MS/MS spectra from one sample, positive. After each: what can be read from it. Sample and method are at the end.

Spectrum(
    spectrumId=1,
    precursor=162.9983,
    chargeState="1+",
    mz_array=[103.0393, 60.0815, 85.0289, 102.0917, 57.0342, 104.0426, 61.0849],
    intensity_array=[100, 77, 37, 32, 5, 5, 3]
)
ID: Reads as inorganic or metal-containing ion. This scan alone may not settle the call. Observed at 15 s.

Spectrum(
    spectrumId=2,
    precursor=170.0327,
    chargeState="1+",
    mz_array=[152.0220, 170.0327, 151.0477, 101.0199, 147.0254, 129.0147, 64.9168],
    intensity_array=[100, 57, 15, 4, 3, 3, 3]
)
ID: [M+K]+ of C4H9N3O2; best candidate, uncertain: Creatine, CN(CC(=O)O)C(=N)N. Another ion of the same compound would help confirm this. Observed at 15 s.
Peak assignments: 170.0327 precursor; 152.0220 C4H7KN3O+ (H2O lost)

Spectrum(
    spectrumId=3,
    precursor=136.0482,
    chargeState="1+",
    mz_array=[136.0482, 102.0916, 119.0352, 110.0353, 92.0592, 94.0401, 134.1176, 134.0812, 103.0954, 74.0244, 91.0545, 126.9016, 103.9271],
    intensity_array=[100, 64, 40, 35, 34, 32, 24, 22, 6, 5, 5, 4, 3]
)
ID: Mass differences fit CO2 to 92.0592. Low-mass fragments fit 94.0401 C4H4N3+, 74.0244 C2H4NO2+. Observed at 16 s.

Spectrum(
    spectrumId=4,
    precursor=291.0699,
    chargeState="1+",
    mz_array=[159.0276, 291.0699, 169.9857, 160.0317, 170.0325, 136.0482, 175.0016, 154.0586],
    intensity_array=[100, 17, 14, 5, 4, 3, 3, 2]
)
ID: [M+Na]+ of C10H12N4O5, probably Inosine, O=c1nc[nH]c2c1ncn2C1OC(CO)C(O)C1O. Class: Purine nucleosides. Observed at 16 s.
Peak assignments: 291.0699 precursor; 170.0325 C7H5N3NaO+ (C3H7NO4 lost); 159.0276 C5H4N4NaO+ (C5H8O4 lost)
Chance of each structure for C10H12N4O5 [M+Na]+: Inosine, O=c1nc[nH]c2c1ncn2C1OC(CO)C(O)C1O, p=74%; Allopurinol riboside, OCC1OC(n2ncc3c(O)ncnc32)C(O)C1O, p=4%; not listed, p=22%

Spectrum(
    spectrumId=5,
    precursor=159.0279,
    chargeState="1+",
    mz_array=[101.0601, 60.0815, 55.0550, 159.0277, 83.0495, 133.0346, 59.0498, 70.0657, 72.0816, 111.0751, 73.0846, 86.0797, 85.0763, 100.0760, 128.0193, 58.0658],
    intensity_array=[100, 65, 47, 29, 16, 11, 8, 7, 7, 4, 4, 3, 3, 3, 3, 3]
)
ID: Low-mass fragments fit 83.0495 C5H7O+, 59.0498 C3H7O+, 55.0550 C4H7+. Observed at 16 s.

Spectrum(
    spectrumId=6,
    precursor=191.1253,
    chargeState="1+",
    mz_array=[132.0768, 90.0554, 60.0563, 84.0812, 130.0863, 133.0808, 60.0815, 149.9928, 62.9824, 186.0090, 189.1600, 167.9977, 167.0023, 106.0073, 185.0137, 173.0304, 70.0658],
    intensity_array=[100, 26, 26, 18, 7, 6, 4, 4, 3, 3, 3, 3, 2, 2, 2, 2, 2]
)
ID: Low-mass fragments fit 84.0812 C5H10N+. Observed at 17 s.

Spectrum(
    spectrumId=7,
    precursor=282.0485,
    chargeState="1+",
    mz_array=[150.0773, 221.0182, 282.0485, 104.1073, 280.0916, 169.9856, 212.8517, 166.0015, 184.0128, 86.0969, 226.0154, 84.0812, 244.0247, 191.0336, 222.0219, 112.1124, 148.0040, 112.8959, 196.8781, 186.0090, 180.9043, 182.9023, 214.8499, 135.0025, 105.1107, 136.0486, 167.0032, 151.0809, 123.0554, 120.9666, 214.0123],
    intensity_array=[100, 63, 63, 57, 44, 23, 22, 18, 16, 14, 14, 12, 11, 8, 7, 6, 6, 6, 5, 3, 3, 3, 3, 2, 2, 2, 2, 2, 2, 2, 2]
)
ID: Unknown. Observed at 17 s.

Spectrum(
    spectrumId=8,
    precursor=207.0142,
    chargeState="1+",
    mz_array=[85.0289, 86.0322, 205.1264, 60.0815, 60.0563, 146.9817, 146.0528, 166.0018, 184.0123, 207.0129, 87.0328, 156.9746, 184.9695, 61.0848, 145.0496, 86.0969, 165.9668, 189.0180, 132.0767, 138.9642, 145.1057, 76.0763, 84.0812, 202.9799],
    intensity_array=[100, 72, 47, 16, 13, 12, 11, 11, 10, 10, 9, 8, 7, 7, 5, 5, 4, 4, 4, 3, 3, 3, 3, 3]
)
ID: Unknown. Observed at 17 s.

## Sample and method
Organism: Mus musculus
Mass spectrometer: Q Exactive
Extract: methanol-water (1:1)
Latitude and longitude as deposited: 35.19 N, 97.44 W
Method: C8 column, positive mode, Q Exactive
Material: heart slices
Data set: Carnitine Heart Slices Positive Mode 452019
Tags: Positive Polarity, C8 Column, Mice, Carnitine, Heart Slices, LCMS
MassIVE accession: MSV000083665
